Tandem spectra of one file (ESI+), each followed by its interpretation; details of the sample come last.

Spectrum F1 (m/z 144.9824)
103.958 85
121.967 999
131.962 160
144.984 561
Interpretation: Probably not a sample metabolite as such: chromium adduct ion, CrC2H7NO3+. Estimated probability 0.86. RT = 7.5 min

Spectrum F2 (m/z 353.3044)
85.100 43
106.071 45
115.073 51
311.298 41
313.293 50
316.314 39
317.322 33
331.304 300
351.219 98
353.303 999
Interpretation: Tentative composition C22H41O3+. This scan alone may not settle the call. RT = 8.1 min

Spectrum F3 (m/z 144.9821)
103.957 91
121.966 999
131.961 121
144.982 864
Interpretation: Probably not a sample metabolite as such: iron adduct ion, FeC3H7NO2+. Estimated probability 0.95. RT = 7.4 min

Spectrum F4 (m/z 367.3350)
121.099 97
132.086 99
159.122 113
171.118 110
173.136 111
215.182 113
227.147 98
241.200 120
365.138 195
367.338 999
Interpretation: The ion is C27H43+. This scan alone may not settle the call. RT = 8.0 min

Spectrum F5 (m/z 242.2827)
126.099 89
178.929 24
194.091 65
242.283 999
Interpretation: Tentative composition C16H36N+. RT = 8.0 min

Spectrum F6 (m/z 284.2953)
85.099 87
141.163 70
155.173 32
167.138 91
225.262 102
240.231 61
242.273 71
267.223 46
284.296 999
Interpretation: Likely formula C18H37NO ([M+H]+, ion C18H38NO+). RT = 8.1 min

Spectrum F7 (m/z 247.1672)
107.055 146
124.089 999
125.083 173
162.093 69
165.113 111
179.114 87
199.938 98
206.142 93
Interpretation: The ion at 124.089 would be the monomer if this is a proton-bound dimer. Tentative formulas, best first: C16H23O2+, score 0.15. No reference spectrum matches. RT = 8.3 min

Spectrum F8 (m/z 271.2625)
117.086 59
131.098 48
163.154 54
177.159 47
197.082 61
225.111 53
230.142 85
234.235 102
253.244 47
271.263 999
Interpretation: Tentative composition C17H35O2+. RT = 7.9 min

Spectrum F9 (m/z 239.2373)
95.087 999 C7H11+
97.102 520 C7H13+
111.113 204
114.041 370
125.131 298
137.135 192
151.141 136
194.071 170
239.237 539 C16H31O+ (precursor)
Interpretation: Tentative composition C16H31O+. Estimated probability 0.85. RT = 7.6 min.
Ranked candidates for C16H30O [M+H]+: 15% 3-(2-ethyl-1,3,3-trimethylcyclohexyl)-2-methyloxolane, CCC1C(C)(C)CCCC1(C)C1CCOC1C | 9% CC1CCC2C(C)(C)CCCC2(C)C1CCO | 76% none of these

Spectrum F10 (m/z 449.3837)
89.060 185
111.118 43
133.085 354
151.096 65 C6H15O4+
177.111 171
211.241 45 C15H31+
239.151 636
240.146 46
299.296 68 C19H39O2+
449.386 999 C25H53O6+ (precursor)
Interpretation: The ion is C25H53O6+. Estimated probability 0.99. RT = 7.7 min

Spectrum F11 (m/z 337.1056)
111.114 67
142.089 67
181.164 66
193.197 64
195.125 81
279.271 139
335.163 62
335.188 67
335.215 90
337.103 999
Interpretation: Tentative composition C18H18NaO5+. This scan alone may not settle the call. RT = 8.0 min

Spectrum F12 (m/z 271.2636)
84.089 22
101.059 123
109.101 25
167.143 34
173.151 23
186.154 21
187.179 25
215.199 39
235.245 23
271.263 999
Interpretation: Tentative composition C17H35O2+. RT = 7.9 min

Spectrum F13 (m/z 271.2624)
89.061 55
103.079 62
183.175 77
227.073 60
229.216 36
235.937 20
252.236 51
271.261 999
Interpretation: Tentative composition C17H35O2+. RT = 7.9 min

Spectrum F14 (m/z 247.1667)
124.086 999 C6H10N3+
159.917 35
165.112 96 C8H13N4+
189.105 108
206.132 139
247.167 937 C12H19N6+ (precursor)
Interpretation: Tentative composition C12H19N6+. Estimated probability 0.73. RT = 8.1 min

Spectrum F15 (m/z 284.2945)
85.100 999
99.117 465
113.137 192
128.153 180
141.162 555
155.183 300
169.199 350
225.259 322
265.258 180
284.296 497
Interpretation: The ion is C18H38NO+. This scan alone may not settle the call. RT = 8.1 min

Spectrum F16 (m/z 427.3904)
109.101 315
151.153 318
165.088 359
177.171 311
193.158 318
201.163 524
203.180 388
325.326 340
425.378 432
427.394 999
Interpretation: The ion is C30H51O+. This scan alone may not settle the call. Much of the strong signal is not assigned to this ion. RT = 8.8 min

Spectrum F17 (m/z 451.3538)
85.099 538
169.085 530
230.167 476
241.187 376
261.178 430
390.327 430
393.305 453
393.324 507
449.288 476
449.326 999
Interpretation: Tentative composition C31H47O2+. This scan alone may not settle the call. Much of the strong signal is not assigned to this ion. RT = 8.1 min

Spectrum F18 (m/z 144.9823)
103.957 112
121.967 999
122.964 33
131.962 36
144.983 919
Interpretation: Probably not a sample metabolite as such: iron adduct ion, FeC3H7NO2+. Estimated probability 0.95. RT = 7.6 min

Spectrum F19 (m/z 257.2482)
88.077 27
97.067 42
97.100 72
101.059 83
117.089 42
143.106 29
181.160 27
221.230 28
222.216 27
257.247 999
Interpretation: Likely formula C16H32O2 ([M+H]+, ion C16H33O2+). RT = 7.6 min

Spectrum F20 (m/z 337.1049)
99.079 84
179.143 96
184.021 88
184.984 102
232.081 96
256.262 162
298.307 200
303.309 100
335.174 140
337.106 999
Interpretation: Tentative composition C18H18NaO5+. This scan alone may not settle the call. RT = 8.3 min

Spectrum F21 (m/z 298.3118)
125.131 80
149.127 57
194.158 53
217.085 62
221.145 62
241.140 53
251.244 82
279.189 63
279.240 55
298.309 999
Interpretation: Tentative composition C19H40NO+. This scan alone may not settle the call. RT = 8.6 min

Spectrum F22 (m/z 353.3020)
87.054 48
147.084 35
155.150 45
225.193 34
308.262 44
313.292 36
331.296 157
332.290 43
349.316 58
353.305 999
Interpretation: Tentative composition C22H41O3+. This scan alone may not settle the call. RT = 8.1 min

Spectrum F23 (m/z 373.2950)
127.112 90 C8H15O+
173.116 531 C9H17O3+
201.147 939 C11H21O3+
202.151 119
229.178 978 C13H25O3+
230.184 124
257.210 497 C15H29O3+
258.213 85
355.284 999 C21H39O4+
356.286 250
Interpretation: Tentative composition C21H41O5+. RT = 7.6 min

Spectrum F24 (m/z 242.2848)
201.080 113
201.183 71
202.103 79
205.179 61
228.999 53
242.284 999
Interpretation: Tentative composition C16H36N+. RT = 7.9 min

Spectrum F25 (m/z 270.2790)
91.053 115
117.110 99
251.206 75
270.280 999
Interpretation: The ion is C17H36NO+. This scan alone may not settle the call. RT = 8.3 min

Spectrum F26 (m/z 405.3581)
89.059 106
107.073 56
113.136 38
133.085 184
151.095 39 C6H15O4+
177.111 164
195.123 622 C8H19O5+
211.241 46 C15H31+
299.296 36 C19H39O2+
405.357 999 C23H49O5+ (precursor)
Interpretation: [M+H]+ of C23H48O5; a weak lead is 2-[2-[2-(2-pentadecoxyethoxy)ethoxy]ethoxy]ethanol, CCCCCCCCCCCCCCCOCCOCCOCCOCCO or something close to it. Estimated probability 0.64. RT = 7.8 min.
Ranked candidates for C23H48O5 [M+H]+: 64% 2-[2-[2-(2-pentadecoxyethoxy)ethoxy]ethoxy]ethanol, CCCCCCCCCCCCCCCOCCOCCOCCOCCO | 36% none of these

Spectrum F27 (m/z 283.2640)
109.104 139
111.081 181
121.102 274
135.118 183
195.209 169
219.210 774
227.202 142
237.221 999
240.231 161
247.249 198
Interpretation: Neutral losses: C2H6O to 237.221, C4H8 to 227.202. Tentative formulas, best first: C18H35O2+, score 0.63. If right, neutral C18H34O2, [M+H]+. If C18H35O2+: main product ions: 237.221 C16H29O+, 227.202 C14H27O2+, 219.210 C16H27+, 195.209 C14H27+, 111.081 C7H11O+. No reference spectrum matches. RT = 8.4 min

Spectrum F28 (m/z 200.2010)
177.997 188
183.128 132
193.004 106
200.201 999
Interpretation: The ion is C12H26NO+. RT = 8.7 min

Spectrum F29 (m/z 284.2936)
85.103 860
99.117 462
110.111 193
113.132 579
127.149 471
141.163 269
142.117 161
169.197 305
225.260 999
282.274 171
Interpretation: Tentative composition C18H38NO+. RT = 8.0 min

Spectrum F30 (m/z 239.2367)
81.067 144
85.102 317 C6H13+
95.085 999 C7H11+
97.100 139 C7H13+
109.098 498
111.114 205
123.116 250 C9H15+
127.150 146
221.228 252
239.238 477 C16H31O+ (precursor)
Interpretation: Likely formula C16H32O2 ([M+H-H2O]+, ion C16H31O+). This scan alone may not settle the call. Estimated probability 0.73. RT = 7.7 min.
Ranked candidates for C16H32O2 [M+H-H2O]+: 26% Palmitic acid, CCCCCCCCCCCCCCCC(=O)O | 6% 2,3-dimethyltetradecanoic acid, CCCCCCCCCCCC(C)C(C)C(=O)O | 3% 3,5-dimethyl-tetradecanoic acid, CCCCCCCCCC(C)CC(C)CC(=O)O | 65% none of these

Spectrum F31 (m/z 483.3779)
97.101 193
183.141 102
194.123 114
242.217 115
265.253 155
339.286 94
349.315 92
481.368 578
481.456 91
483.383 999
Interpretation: Tentative composition C30H52NaO3+. This scan alone may not settle the call. RT = 7.9 min

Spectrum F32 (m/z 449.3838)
89.058 273
133.086 327
134.092 56
177.114 231
221.148 65
239.148 855 C10H23O6+
240.154 87
300.297 90
405.367 59
449.382 999 C25H53O6+ (precursor)
Interpretation: Likely formula C25H52O6 ([M+H]+, ion C25H53O6+). This scan alone may not settle the call. Estimated probability 0.77. RT = 7.8 min.
Ranked candidates for C25H52O6 [M+H]+: 31% CCCCCCCCCCCCCCCOCCOCCOCCOCCOCCO | 9% CCCCCCCCOCCOCCOCCOCCOCCOCCCCCCC | 6% CCCCCCCCCCOCCOCCOCCOCCOCCOCCCCC | 4% CCCCCCCCCCOCCOCCOCCOCCOCCOCC(C)CC | 50% none of these

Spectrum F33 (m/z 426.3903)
111.088 58
226.218 999 C14H28NO+
227.221 128
228.230 50 C14H30NO+
235.134 46
244.229 461
245.228 92
254.249 98 C16H32NO+
255.255 93
282.278 54 C18H36NO+
Interpretation: Tentative composition C26H52NO3+. This scan alone may not settle the call. Estimated probability 0.79. RT = 8.7 min

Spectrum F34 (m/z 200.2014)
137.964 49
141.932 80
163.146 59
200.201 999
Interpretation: Tentative composition C12H26NO+. RT = 8.8 min

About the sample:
Organism or sample type: Homo sapiens
Mass spectrometer: maXis
Preparation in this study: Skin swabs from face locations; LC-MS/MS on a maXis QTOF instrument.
Treatment: Colgate facial cleanser
Time: day 14, 24 hours after use
Material: facial skin swab
Title: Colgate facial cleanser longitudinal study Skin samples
Keywords: Facial cleanser, skin, temporal
Accession: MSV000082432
